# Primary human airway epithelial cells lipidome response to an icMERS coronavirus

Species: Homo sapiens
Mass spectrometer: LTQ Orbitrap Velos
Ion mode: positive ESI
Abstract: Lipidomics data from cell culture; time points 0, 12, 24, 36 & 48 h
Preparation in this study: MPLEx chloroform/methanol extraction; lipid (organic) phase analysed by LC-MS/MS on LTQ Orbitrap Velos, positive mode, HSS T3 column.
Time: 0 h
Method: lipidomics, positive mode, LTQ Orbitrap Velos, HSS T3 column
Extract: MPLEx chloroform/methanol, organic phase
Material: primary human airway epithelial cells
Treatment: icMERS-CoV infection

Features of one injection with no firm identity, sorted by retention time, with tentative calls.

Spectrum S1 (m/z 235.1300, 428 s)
113.060 ... 100 C6H9O2+, 135.080 ... 13 C9H11O+, 149.060 ... 5 C9H9O2+, 161.096 ... 4 C11H13O+, 165.091 ... 8 C10H13O2+, 175.112 ... 11 C12H15O+, 189.127 ... 12 C13H17O+, 217.123 ... 13 C14H17O2+, 235.133 ... 54 C14H19O3+ precursor
Assignment: Tentative composition C14H19O3+.

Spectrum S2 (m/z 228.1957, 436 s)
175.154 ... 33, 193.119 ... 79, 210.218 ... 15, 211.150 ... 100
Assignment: Tentative composition C13H26NO2+. This scan alone may not settle the call. Some main peaks are unassigned, so the spectrum may be mixed.

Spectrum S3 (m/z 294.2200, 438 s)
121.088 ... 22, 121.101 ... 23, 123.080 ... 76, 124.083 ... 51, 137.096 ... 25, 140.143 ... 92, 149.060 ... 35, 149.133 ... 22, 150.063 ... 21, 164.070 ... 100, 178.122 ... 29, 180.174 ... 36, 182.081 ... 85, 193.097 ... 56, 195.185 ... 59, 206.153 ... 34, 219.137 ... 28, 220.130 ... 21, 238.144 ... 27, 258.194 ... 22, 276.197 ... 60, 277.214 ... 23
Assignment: Small ions: 149.133 C11H17+, 140.143 C9H18N+, 121.101 C9H13+.

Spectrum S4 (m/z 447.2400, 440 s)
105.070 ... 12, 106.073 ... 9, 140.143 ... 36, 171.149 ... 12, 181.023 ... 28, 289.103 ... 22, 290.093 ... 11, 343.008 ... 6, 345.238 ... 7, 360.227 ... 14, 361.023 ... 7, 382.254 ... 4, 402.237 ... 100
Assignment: Small ions: 140.143 C9H18N+, 105.070 C8H9+.

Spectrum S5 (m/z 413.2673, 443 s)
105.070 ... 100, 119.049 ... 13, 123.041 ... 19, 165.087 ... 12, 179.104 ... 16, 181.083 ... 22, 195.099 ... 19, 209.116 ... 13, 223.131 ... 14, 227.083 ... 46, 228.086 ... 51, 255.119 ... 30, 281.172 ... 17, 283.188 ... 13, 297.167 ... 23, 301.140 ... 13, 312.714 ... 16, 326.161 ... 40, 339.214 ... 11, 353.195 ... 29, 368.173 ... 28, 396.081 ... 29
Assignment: Small ions: 105.070 C8H9+.

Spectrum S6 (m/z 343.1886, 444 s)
98.984 ... 55 H4O4P+, 101.096 ... 19 C6H13O+, 105.033 ... 21 C7H5O+, 123.041 ... 21, 124.999 ... 21 C2H6O4P+, 140.143 ... 10, 143.010 ... 100 C2H8O5P+, 149.059 ... 12 C9H9O2+, 181.083 ... 13, 195.137 ... 47 C12H19O2+, 199.072 ... 30 C6H16O5P+, 205.085 ... 12, 221.080 ... 39, 240.233 ... 15, 243.098 ... 82 C8H20O6P+, 255.157 ... 12, 269.134 ... 18, 281.174 ... 14, 283.169 ... 11, 325.119 ... 12, 325.145 ... 18, 325.228 ... 12
Assignment: Ion C14H32O7P+, likely [M+H]+ of C14H31O7P; structure open.
Structure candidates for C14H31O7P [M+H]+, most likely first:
  bis(2-butoxyethyl) 2-hydroxyethyl phosphate, CCCCOCCOP(=O)(OCCO)OCCOCCCC: 0.06
  1-butoxyethyl bis(1-ethoxyethyl) phosphate, CCCCOC(C)OP(=O)(OC(C)OCC)OC(C)OCC: 0.04
  something else: 0.90

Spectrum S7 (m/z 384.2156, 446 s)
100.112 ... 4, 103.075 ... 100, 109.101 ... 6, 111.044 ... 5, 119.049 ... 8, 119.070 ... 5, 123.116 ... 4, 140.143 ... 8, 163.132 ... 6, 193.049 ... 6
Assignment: Candidate ion formulas, none certain: C23H30NO4+ (score 0.79, explains 71%). The first would be C23H29NO4 as [M+H]+. If C23H30NO4+: fragment formulas: 193.049 C10H9O4+, 163.132 C8H19O3+, 140.143 C9H18N+, 123.116 C9H15+, 119.070 C5H11O3+, 119.049 C8H7O+, 111.044 C6H7O2+, 109.101 C8H13+, 103.075 C5H11O2+, 100.112 C6H14N+.

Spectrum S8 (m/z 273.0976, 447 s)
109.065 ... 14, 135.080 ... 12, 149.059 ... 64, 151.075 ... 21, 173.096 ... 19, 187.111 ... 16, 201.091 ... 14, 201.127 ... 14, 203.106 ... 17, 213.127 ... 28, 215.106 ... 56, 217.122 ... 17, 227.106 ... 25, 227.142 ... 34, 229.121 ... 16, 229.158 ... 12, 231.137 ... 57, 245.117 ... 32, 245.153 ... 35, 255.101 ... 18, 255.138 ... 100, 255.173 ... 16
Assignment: Small ions: 109.065 C7H9O+.

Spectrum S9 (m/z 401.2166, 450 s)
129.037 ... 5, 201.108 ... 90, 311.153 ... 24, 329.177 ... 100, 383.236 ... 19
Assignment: The ion is C20H33O8+. This scan alone may not settle the call. Some main peaks are unassigned, so the spectrum may be mixed.

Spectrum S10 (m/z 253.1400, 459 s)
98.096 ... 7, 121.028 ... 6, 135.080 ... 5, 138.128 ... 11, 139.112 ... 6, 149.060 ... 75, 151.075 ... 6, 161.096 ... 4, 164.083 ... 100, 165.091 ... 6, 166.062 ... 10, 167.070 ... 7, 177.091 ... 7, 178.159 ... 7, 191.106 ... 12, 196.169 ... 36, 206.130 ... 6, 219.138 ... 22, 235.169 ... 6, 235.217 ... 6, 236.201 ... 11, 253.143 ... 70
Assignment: Small ions: 139.112 C9H15O+.

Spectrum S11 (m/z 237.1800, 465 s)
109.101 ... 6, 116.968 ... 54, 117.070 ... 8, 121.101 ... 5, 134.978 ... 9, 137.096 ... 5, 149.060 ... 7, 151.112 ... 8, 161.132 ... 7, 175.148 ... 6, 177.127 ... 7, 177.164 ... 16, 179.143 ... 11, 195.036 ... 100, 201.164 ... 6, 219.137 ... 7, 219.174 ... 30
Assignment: No annotation.

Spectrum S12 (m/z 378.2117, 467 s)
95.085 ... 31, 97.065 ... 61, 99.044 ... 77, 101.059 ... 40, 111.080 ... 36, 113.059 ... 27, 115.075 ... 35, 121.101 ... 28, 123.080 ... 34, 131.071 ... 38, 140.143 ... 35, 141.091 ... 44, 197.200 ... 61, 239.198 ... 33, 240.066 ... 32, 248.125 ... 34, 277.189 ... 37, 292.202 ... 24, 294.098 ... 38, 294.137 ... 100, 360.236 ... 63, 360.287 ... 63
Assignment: Small ions: 141.091 C8H13O2+, 140.143 C9H18N+, 131.071 C6H11O3+, 121.101 C9H13+, 111.080 C7H11O+, 101.059 C5H9O2+, 99.044 C5H7O2+, 97.065 C6H9O+, 95.085 C7H11+.

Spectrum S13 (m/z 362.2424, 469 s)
97.064 ... 2 C6H9O+, 99.044 ... 2 C5H7O2+, 113.060 ... 1 C6H9O2+, 149.059 ... 1 C9H9O2+, 194.991 ... 1, 209.128 ... 3 C11H17N2O2+, 278.063 ... 14, 278.186 ... 3 C15H24N3O2+, 279.047 ... 9, 279.170 ... 4 C15H23N2O3+, 288.047 ... 4, 288.170 ... 6 C16H22N3O2+, 292.201 ... 25 C16H26N3O2+, 293.184 ... 2, 344.233 ... 13 C20H30N3O2+, 362.243 ... 100 C20H32N3O3+ precursor
Assignment: Tentative composition C20H32N3O3+.

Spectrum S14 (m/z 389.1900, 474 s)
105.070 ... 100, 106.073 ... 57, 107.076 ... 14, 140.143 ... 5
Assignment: Small ions: 140.143 C9H18N+, 105.070 C8H9+.

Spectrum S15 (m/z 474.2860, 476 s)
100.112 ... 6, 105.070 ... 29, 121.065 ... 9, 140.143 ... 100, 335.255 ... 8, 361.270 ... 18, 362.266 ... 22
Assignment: Small ions: 140.143 C9H18N+, 121.065 C8H9O+, 105.070 C8H9+, 100.112 C6H14N+.

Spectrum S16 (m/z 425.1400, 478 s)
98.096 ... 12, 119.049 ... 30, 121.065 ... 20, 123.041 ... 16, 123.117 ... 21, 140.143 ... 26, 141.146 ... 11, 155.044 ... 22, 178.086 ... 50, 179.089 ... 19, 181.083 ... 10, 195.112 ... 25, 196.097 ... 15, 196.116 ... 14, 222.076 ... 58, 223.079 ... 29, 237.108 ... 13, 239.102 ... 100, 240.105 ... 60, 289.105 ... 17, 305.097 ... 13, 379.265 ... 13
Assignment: Small ions: 155.044 C6H7N2O3+, 140.143 C9H18N+, 123.117 C9H15+, 121.065 C8H9O+, 98.096 C6H12N+.

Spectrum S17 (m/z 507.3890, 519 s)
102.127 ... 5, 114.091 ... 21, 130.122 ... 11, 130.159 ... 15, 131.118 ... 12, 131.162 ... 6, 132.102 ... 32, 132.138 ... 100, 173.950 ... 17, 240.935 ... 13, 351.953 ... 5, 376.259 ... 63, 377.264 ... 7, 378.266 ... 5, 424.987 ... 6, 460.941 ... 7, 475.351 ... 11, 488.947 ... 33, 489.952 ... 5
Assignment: Small ions: 132.138 C7H18NO+, 132.102 C6H14NO2+, 131.118 C6H15N2O+, 130.159 C8H20N+, 130.122 C7H16NO+, 114.091 C6H12NO+.

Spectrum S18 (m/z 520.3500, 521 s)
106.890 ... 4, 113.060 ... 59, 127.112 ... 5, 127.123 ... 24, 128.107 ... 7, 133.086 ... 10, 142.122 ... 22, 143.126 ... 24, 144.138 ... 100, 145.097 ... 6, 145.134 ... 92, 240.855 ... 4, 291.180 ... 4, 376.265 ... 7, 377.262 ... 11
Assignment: Small ions: 145.134 C7H17N2O+, 145.097 C6H13N2O2+, 133.086 C6H13O3+, 128.107 C7H14NO+, 127.123 C7H15N2+, 113.060 C6H9O2+.

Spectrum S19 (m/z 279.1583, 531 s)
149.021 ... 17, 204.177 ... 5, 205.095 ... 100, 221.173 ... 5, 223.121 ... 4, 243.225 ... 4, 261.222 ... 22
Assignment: The ion is C16H23O4+. This scan alone may not settle the call. Some main peaks are unassigned, so the spectrum may be mixed.

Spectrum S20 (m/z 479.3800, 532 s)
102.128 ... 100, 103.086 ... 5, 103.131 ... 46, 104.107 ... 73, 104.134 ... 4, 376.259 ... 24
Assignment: Small ions: 104.107 C5H14NO+, 102.128 C6H16N+.

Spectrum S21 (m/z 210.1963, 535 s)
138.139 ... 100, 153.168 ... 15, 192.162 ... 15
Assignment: Tentative composition C12H24N3+. This scan alone may not settle the call.

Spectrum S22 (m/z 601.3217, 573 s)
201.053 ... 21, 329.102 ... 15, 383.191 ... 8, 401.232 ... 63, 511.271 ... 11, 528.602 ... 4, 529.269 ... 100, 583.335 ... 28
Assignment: The ion is C30H49O12+. This scan alone may not settle the call.
